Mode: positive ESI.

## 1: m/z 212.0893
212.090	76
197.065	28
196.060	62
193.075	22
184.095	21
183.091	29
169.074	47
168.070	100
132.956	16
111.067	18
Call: Tentative composition C13H11N2O+. What was isolated is the M+1 isotope of that ion. RT = 39 s

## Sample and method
Sample origin: Pseudomonas aeruginosa
Acquired on: impact
Strain: PAO1
Porcine gastric mucin % w/v: 0.5
Setting: static 24-well plate, 37 C
Medium: Romling artificial sputum medium
Time: 72 h
Project: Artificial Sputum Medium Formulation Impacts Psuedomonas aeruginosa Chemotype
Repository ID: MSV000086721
